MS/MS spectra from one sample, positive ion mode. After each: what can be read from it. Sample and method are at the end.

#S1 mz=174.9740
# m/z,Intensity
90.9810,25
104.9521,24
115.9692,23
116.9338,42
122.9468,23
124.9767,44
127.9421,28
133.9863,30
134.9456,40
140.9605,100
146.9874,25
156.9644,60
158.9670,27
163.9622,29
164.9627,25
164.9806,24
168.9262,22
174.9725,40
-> Reads as inorganic or metal-containing ion. Confidence 0.65. Eluted at 2.9 min.

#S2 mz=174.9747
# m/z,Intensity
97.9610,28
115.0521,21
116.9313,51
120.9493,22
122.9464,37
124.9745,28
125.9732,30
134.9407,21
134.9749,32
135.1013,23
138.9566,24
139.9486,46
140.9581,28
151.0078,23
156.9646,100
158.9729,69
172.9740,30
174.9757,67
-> Reads as inorganic or metal-containing ion. Confidence 0.65. Eluted at 3.0 min.

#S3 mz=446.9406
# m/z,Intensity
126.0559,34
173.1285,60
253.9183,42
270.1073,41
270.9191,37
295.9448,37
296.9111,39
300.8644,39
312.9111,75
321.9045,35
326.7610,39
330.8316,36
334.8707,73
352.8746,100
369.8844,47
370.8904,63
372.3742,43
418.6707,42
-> Reads as inorganic or metal-containing ion. Confidence 0.65. Eluted at 3.1 min.

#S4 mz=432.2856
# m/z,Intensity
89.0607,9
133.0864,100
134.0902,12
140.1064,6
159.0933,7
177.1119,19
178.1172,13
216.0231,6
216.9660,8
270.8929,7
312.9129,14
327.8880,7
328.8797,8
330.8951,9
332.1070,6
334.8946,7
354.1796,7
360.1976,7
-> Unassigned. Eluted at 3.1 min.

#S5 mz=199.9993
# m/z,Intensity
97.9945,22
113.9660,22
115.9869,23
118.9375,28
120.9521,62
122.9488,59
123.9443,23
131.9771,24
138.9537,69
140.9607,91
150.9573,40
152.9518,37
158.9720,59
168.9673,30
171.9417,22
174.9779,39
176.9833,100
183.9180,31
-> Reads as inorganic or metal-containing ion. Confidence 0.65. Eluted at 3.2 min.

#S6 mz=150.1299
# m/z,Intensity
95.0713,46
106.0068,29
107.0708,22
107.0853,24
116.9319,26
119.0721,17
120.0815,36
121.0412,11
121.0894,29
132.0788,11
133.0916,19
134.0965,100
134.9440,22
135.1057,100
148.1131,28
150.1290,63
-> No confident match or formula. Eluted at 3.3 min.

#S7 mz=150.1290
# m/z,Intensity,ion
91.0532,6,
93.0639,8,
106.0656,14,C7H8N+ (C3H8 lost)
108.0823,12,C7H10N+ (C3H6 lost)
116.9276,5,
118.9288,5,
120.0824,30,
121.0850,9,
122.9537,6,
124.0174,10,
134.0987,50,
134.9435,11,
135.1056,100,C9H13N+•
136.1074,16,
136.9978,5,
144.0465,14,
148.1139,10,
150.1296,18,C10H16N+ precursor
-> Ion formula C10H16N+; adduct and structure open. This scan alone may not settle the call. Confidence 0.98. Eluted at 3.3 min.

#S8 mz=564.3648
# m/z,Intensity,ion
131.0689,10,
133.0865,100,C6H13O3+
135.0972,19,
158.0608,10,C10H8NO+
177.1154,46,C11H15NO+•
178.1232,10,C11H16NO+
218.1196,10,C13H16NO2+
221.1394,11,C10H21O5+
302.1707,10,
321.7081,10,
339.9872,10,
423.3340,10,C22H47O7+
432.7258,9,
438.1619,10,
477.2347,10,
496.8267,10,
497.2837,10,
503.3065,12,C22H47O12+ (C2H7NO lost)
-> Tentative composition C24H54NO13+. Confidence 0.81. Eluted at 3.4 min.

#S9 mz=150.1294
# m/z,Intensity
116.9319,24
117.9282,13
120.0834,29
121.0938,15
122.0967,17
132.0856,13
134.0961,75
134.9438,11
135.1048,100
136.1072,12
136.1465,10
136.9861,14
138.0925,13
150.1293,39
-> Ion formula C10H16N+; adduct and structure open. This scan alone may not settle the call. Eluted at 3.4 min.

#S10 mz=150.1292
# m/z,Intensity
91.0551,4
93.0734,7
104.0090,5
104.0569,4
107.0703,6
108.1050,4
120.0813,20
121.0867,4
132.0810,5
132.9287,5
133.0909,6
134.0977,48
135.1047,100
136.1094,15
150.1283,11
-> Ranked ion formulas (unconfirmed): C10H16N+ (40% of fragment height). Top candidate: [M+H]+ of C10H15N. If C10H16N+: main product ions: 134.0977 C9H12N+, 120.0813 C8H10N+, 91.0551 C7H7+. Eluted at 4.6 min.

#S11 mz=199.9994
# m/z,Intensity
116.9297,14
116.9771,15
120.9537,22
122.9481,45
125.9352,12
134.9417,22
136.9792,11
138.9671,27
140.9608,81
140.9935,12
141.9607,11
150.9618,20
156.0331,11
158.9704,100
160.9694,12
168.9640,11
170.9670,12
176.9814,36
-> Reads as inorganic or metal-containing ion. Confidence 0.65. Eluted at 4.8 min.

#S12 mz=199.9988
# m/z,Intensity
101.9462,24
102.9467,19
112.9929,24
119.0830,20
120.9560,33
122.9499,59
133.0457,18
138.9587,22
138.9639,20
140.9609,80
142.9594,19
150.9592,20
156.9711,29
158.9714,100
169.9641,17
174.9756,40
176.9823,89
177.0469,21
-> Reads as inorganic or metal-containing ion. Confidence 0.65. Eluted at 4.9 min.

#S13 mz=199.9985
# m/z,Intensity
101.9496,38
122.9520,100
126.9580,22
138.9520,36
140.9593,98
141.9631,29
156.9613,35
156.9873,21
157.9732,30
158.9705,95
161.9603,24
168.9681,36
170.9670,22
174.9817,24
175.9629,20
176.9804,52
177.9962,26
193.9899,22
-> Reads as inorganic or metal-containing ion. Confidence 0.65. Eluted at 4.9 min.

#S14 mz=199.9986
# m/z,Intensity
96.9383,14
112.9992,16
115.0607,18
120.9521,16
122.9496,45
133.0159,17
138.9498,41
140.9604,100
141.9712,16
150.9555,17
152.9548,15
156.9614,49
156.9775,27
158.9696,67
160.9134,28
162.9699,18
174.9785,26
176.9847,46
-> Reads as inorganic or metal-containing ion. Confidence 0.65. Eluted at 4.9 min.

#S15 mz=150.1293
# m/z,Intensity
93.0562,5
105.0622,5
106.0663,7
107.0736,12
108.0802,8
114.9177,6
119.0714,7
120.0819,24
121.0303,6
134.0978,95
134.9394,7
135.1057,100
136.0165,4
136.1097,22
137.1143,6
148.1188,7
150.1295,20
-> Ranked ion formulas (unconfirmed): C10H16N+ (46% of fragment height). Top candidate: [M+H]+ of C10H15N. If C10H16N+: assigned ions: 134.0978 C9H12N+, 120.0819 C8H10N+, 106.0663 C7H8N+. Eluted at 5.1 min.

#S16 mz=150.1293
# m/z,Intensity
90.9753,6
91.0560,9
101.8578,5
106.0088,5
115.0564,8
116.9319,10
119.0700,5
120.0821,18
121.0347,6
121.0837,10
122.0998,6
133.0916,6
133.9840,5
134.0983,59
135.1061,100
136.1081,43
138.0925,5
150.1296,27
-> No annotation. Eluted at 5.2 min.

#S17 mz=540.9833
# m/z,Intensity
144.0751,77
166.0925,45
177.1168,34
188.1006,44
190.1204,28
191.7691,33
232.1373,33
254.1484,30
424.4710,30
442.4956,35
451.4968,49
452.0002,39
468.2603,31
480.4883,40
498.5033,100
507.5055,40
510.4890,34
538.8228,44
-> Unassigned. Eluted at 5.3 min.

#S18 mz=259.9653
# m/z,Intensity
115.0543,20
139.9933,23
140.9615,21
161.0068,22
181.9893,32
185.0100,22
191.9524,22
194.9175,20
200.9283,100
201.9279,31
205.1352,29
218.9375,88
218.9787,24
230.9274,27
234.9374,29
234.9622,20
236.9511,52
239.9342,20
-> Reads as inorganic or metal-containing ion. Confidence 0.65. Eluted at 5.4 min.

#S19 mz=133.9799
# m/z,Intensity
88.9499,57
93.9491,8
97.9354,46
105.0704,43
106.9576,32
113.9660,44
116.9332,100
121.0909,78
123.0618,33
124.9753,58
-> Reads as inorganic or metal-containing ion. Confidence 0.65. Eluted at 5.4 min.

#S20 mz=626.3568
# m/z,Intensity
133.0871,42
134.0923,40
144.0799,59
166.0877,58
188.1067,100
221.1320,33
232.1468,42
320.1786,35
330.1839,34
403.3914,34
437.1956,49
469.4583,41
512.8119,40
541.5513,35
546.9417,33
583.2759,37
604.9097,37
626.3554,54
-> Unknown. Eluted at 5.4 min.

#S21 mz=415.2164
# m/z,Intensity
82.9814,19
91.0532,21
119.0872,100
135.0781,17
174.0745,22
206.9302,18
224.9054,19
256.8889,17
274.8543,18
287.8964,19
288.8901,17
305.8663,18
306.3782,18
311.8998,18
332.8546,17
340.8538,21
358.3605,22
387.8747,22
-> Tentative composition C24H31O6+. This scan alone may not settle the call. Much of the strong signal is not assigned to this ion. Eluted at 5.5 min.

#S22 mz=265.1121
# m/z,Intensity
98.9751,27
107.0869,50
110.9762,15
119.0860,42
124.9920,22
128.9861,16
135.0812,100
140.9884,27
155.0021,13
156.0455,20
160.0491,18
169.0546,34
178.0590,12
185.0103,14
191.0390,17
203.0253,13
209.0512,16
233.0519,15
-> Ranked ion formulas (unconfirmed): C11H21O5S+ (49% of fragment height). Eluted at 5.6 min.

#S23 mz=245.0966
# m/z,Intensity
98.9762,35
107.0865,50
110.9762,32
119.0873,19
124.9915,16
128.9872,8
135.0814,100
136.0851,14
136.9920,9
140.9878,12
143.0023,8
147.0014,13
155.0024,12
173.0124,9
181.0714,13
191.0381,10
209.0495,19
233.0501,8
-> Not annotated. Eluted at 5.7 min.

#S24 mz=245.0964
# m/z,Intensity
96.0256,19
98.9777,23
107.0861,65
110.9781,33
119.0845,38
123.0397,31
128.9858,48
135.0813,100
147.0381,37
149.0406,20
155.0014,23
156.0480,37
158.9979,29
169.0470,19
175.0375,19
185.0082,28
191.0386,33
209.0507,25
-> Unknown. Eluted at 5.7 min.

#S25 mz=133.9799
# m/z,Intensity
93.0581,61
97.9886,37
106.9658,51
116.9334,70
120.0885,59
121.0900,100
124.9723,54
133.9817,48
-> Reads as inorganic or metal-containing ion. This scan alone may not settle the call. Confidence 0.78. Eluted at 5.7 min.

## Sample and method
Sample origin: Homo sapiens
Instrument: maXis
Preparation in this study: Mucus samples analysed by UPLC-MS/MS on a maXis QTOF instrument.
Material: sinus mucus
Dataset: CF sinusitis samples
